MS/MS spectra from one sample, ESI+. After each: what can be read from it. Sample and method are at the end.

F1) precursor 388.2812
57.0699:11[C4H9+] 67.0542:17[C5H7+] 69.0698:56[C5H9+] 81.0696:33[C6H9+] 83.0853:15[C6H11+] 93.0696:15[C7H9+] 95.0853:46[C7H11+] 97.1010:18[C7H13+] 101.0597:20[C5H9O2+] 107.0853:13[C8H11+] 109.1009:34[C8H13+] 111.0435:16[C6H7O2+] 119.0852:14[C9H11+] 121.1010:25[C9H13+] 123.1165:16[C9H15+] 129.0542:30[C6H9O3+] 133.1010:12[C10H13+] 135.1163:15[C10H15+] 147.0648:52 147.1163:13[C11H15+] 149.1323:11[C11H17+] 151.0386:34[C8H7O3+] 167.0335:37 170.1172:22[C9H16NO2+] 171.1199:18 173.1321:17[C13H17+] 174.1354:11 199.1475:12[C15H19+] 214.1069:101 215.1097:36 306.2780:28[C20H36NO+] 328.2620:12[C22H34NO+] 369.2606:31 370.2671:12 371.2564:19 388.2810:999[precursor]
Call: Likely formula C22H39NO3 ([M+Na]+, ion C22H39NNaO3+). Class: Fatty Acyls. This ion alone may not settle the call. Confidence 0.78. tR 7.8 min.

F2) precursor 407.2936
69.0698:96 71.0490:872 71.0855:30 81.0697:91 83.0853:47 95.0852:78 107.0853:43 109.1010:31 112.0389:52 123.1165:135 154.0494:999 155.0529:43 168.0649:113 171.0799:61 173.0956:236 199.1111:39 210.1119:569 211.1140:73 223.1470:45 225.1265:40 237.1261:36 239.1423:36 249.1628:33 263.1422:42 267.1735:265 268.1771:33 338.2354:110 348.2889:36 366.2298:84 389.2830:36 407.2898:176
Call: The ion is C28H39O2+. This scan alone may not settle the call. tR 8.0 min.

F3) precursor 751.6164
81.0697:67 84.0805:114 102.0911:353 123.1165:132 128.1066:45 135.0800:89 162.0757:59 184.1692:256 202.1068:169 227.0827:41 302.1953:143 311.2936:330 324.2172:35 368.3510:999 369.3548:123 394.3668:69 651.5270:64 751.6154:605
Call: Low-mass fragments fit 162.0757 C6H12NO4+, 135.0800 C9H11O+, 123.1165 C9H15+, 102.0911 C5H12NO+, 84.0805 C5H10N+, 81.0697 C6H9+. Ranked ion formulas (unconfirmed): C44H83N2O7+, score 0.32. tR 7.8 min.

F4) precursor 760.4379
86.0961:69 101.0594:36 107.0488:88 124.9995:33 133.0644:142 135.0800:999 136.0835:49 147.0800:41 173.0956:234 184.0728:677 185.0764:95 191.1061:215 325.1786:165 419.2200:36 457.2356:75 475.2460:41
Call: Low-mass fragments fit 135.0800 C9H11O+, 107.0488 C7H7O+, 86.0961 C5H12N+. tR 7.9 min.

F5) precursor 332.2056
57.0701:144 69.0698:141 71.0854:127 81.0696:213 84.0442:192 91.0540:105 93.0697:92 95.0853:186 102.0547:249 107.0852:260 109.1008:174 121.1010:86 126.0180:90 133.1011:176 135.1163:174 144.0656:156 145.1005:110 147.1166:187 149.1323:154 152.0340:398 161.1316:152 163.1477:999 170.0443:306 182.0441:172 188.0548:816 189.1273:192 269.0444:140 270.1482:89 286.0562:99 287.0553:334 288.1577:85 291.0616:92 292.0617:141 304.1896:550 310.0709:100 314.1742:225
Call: Low-mass fragments fit 163.1477 C12H19+, 149.1323 C11H17+, 147.1166 C11H15+, 145.1005 C11H13+, 144.0656 C6H10NO3+, 135.1163 C10H15+, 133.1011 C10H13+, 126.0180 C5H4NO3+, 121.1010 C9H13+, 109.1008 C8H13+, 107.0852 C8H11+, 102.0547 C4H8NO2+, 95.0853 C7H11+, 93.0697 C7H9+, 91.0540 C7H7+, 84.0442 C4H6NO+, 81.0696 C6H9+, 71.0854 C5H11+, 69.0698 C5H9+, 57.0701 C4H9+. tR 7.8 min.

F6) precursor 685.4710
86.0962:153[C5H12N+] 100.1118:319[C6H14N+] 186.1483:91[C10H20NO2+] 196.1327:415[C11H18NO2+] 200.1640:177[C11H22NO2+] 210.1483:999[C12H20NO2+] 211.1514:59 214.1431:234[C11H20NO3+] 228.1587:454[C12H22NO3+] 314.1952:85[C16H28NO5+] 328.2107:127[C17H30NO5+] 441.2945:49[C23H41N2O6+] 541.3470:61[C28H49N2O8+] 668.4454:146[C35H62N3O9+] 669.4505:35
Call: Likely formula C35H61N3O9 ([M+NH4]+, ion C35H65N4O9+). Confidence 1.00. tR 7.9 min.
Ranked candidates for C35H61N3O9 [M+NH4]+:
- 0.10 Enniatin A1, CCC(C)C1C(=O)OC(C(C)C)C(=O)N(C)C(C(C)CC)C(=O)OC(C(C)C)C(=O)N(C)C(C(C)C)C(=O)OC(C(C)C)C(=O)N1C
- 0.03 CCC(C)C1C(=O)OC(C(C)C)C(=O)N(C)C(CC(C)C)C(=O)OC(C(C)C)C(=O)N(C)C(C(C)C)C(=O)OC(C(C)C)C(=O)N1C
- 0.87 other

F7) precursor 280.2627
55.0544:229[C4H7+] 57.0700:191[C4H9+] 67.0542:507[C5H7+] 69.0698:552[C5H9+] 71.0854:147[C5H11+] 81.0697:921[C6H9+] 83.0853:477[C6H11+] 93.0697:193[C7H9+] 95.0853:999[C7H11+] 96.0886:113 97.0645:131[C6H9O+] 97.1010:437[C7H13+] 100.0754:126[C5H10NO+] 107.0852:197[C8H11+] 109.1009:637[C8H13+] 111.0799:115[C7H11O+] 111.1167:160[C8H15+] 114.0910:146[C6H12NO+] 119.0852:145[C9H11+] 121.1008:213[C9H13+] 123.1165:364[C9H15+] 128.1066:126[C7H14NO+] 133.1009:195[C10H13+] 135.1165:231[C10H15+] 137.1322:182[C10H17+] 147.1164:212[C11H15+] 149.1321:213[C11H17+] 151.1480:131[C11H19+] 161.1322:158 163.1474:172[C12H19+] 165.1631:165[C12H21+] 175.1482:135 183.0648:188 245.2256:528[C18H29+] 263.2361:802[C18H31O+] 280.2624:869[precursor]
Call: Tentatively the lipid FA 18:2 amide (C18H33NO, [M+H]+). Confidence 0.66. tR 7.8 min.

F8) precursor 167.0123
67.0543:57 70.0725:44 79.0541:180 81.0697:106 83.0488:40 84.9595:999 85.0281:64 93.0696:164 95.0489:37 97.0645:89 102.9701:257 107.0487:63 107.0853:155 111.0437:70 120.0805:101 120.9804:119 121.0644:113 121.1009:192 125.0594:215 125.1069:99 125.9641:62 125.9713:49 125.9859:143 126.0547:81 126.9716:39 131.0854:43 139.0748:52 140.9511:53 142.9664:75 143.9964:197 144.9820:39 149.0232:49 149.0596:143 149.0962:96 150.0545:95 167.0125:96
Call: Likely inorganic or metal-containing ion. This scan alone may not settle the call. Confidence 0.78. tR 7.8 min.

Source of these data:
Sample origin: Alternaria
Instrument: Q Exactive
Preparation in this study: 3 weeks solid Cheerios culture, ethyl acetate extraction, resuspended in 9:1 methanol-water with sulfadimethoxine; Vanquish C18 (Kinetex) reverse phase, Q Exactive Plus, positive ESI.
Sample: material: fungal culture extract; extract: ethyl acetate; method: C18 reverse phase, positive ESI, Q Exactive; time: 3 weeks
Title: Chemical and Genetic Fungal Diversity
